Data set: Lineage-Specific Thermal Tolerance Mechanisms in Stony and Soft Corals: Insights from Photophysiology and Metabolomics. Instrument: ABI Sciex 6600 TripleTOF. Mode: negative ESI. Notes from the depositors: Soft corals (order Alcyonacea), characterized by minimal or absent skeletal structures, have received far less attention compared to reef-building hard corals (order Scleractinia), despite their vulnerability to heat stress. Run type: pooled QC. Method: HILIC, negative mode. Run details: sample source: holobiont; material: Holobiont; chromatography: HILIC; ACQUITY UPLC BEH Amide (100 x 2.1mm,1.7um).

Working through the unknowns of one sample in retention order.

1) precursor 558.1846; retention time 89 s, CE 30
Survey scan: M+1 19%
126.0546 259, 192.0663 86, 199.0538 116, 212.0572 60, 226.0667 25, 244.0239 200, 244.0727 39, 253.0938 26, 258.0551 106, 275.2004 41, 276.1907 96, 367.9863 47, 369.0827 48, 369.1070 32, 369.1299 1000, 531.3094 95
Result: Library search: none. Ranked ion formulas (unconfirmed): C24H32NO14-, score 0.30.

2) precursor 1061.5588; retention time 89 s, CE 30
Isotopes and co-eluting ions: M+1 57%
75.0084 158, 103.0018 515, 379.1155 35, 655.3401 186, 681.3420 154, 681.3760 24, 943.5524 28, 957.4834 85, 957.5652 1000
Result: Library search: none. Formula: undetermined. Fragments with one fitting formula: 103.0018 C3H3O4-, 75.0084 C2H3O3-.

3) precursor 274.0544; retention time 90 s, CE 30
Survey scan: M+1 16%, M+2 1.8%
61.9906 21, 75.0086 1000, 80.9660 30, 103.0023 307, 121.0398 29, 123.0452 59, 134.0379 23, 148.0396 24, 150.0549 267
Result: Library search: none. Ranked ion formulas (unconfirmed): C10H12NO8-, score 0.71. Top candidate: [M-H]- of C10H13NO8. Assuming C10H12NO8-: assigned ions: 150.0549 C8H8NO2-, 123.0452 C7H7O2-, 103.0023 C3H3O4-, 75.0086 C2H3O3-.

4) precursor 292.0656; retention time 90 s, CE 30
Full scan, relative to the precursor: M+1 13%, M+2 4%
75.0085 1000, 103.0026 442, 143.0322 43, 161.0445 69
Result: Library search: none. Ranked ion formulas (unconfirmed): C10H14NO9-, score 0.88. Top candidate: [M-H]- of C10H15NO9. Assuming C10H14NO9-: assigned ions: 161.0445 C6H9O5-, 103.0026 C3H3O4-, 75.0085 C2H3O3-.

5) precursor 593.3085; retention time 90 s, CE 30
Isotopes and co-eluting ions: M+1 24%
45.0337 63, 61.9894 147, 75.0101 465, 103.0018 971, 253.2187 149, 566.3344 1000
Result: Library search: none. Formula: undetermined. Fragments with one fitting formula: 103.0018 C3H3O4-, 75.0101 C2H3O3-, 45.0337 C2H5O-.

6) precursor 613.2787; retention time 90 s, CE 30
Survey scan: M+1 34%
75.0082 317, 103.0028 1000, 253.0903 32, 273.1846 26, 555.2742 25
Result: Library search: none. Ranked ion formulas (unconfirmed): C37H41O8-, score 0.63. Top candidate: [M-H]- of C37H42O8. Assuming C37H41O8-: assigned ions: 103.0028 C3H3O4-, 75.0082 C2H3O3-.

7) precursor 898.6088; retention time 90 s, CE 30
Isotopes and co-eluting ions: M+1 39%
103.0075 74, 303.2234 189, 385.1213 142, 386.1285 57, 386.1492 29, 433.3075 91, 503.6668 98, 669.4796 450, 696.4860 211 [C35H71NO10P-], 696.5250 306, 709.5096 444, 735.5266 688, 736.5322 689, 736.5793 157, 779.5645 567, 779.6007 121, 794.5684 552, 794.6076 899, 794.6397 123, 898.6180 1000 [precursor]
Result: Ion formula probably C49H89NO11P-. This ion alone may not settle the call. Estimated probability 0.65.

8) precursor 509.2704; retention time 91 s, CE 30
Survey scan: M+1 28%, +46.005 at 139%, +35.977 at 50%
89.0239 55 [C3H5O3-], 101.0224 24, 119.0357 52 [C4H7O4-], 134.0460 39, 161.0447 67 [C6H9O5-], 175.1450 63, 229.1950 325 [C17H25-], 253.0930 1000 [C9H17O8-], 273.1841 536 [C18H25O2-], 281.2429 127, 316.1561 31, 387.2472 104
Result: Probably MGMG 18:5, C27H42O9, as [M-H]-. Estimated probability 0.80.

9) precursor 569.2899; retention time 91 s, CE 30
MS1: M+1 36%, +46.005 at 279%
161.0438 41 [C6H9O5-], 229.1964 161 [C17H25-], 253.0909 1000 [C9H17O8-], 273.1833 548 [C18H25O2-]
Result: A weak lead: MGMG 18:5, C27H42O9, [M+CH3COO]-. Estimated probability 0.57.

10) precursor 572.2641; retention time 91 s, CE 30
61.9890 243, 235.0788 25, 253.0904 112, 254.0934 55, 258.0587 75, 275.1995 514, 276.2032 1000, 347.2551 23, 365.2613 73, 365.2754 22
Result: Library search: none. Ranked ion formulas (unconfirmed): C27H43NO10P-, score 0.28. The spectrum may be mixed.

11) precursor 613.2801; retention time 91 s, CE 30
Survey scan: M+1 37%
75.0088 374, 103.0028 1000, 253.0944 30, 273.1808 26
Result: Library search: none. Formula: undetermined. Fragments with one fitting formula: 103.0028 C3H3O4-, 75.0088 C2H3O3-.

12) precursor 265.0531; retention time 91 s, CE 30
96.9605 1000 [HO4S-]
Result: Ion formula probably C13H13O4S-. Estimated probability 0.83. The spectrum may be mixed.

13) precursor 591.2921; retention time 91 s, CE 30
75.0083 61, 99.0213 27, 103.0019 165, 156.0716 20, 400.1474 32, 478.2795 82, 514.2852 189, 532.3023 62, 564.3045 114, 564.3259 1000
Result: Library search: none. Formula: undetermined. Fragments with one fitting formula: 103.0019 C3H3O4-, 75.0083 C2H3O3-.

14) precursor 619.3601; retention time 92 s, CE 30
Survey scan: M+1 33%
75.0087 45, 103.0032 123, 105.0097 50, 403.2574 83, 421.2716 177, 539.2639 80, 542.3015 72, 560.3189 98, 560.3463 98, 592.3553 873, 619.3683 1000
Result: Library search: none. Formula: undetermined. Fragments with one fitting formula: 103.0032 C3H3O4-, 75.0087 C2H3O3-.

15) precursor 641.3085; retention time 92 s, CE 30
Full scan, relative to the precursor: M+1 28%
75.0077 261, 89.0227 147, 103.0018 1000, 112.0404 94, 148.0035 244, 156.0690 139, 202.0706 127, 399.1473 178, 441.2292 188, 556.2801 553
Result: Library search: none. Formula: undetermined. Fragments with one fitting formula: 103.0018 C3H3O4-, 89.0227 C3H5O3-, 75.0077 C2H3O3-.

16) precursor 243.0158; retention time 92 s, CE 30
45.0335 50 [C2H5O-], 55.0174 79 [C3H3O-], 61.9902 29, 66.0003 20, 69.0309 89, 69.9762 55, 75.0082 57 [C2H3O3-], 79.9566 29, 89.0243 85 [C3H5O3-], 96.9588 1000 [HO4S-], 97.9664 33, 99.0416 147, 142.9977 64 [C5H3O5-], 243.0161 154 [precursor]
Result: Ion C6H11O8S-, likely [M-H]- of C6H12O8S; structure open. This scan alone may not settle the call. Estimated probability 0.92.
Ranked candidates for C6H12O8S [M-H]-: 0.11 CC1OC(OS(=O)(=O)O)C(O)C(O)C1O; 0.07 CC1OC(O)C(O)C(OS(=O)(=O)O)C1O; 0.05 [(2S)-3,4,5-trihydroxyoxan-2-yl]methyl hydrogen sulfate, O=S(=O)(O)OCC1OCC(O)C(O)C1O; 0.04 CC(OS(=O)(=O)O)C(O)C(O)C(O)C=O; 0.73 something else

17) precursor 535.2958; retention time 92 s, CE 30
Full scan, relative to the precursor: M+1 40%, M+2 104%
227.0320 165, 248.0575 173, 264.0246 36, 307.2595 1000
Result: Ion formula probably C26H48O9P-. This scan alone may not settle the call.

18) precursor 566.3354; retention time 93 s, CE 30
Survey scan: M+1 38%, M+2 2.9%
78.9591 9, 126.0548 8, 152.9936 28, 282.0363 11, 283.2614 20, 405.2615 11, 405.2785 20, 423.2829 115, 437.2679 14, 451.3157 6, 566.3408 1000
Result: Ion formula probably C27H51NO9P-. The selected precursor is its M+2 isotope peak.

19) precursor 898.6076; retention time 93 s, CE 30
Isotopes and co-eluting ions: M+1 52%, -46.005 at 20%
75.0045 29, 103.0004 84, 367.1214 143, 405.2528 50, 599.4198 20, 699.4766 88 [C35H72O11P-], 709.5262 399, 735.5224 1000, 736.5419 812, 779.5590 337, 779.5770 116 [C42H84O10P-], 780.5956 116, 780.6172 46, 794.5068 94, 794.5711 47, 794.6031 879 [C46H85NO7P-], 848.6084 73, 898.6063 374 [precursor]
Result: Ion formula probably C49H89NO11P-. This ion alone may not settle the call. Estimated probability 0.61.
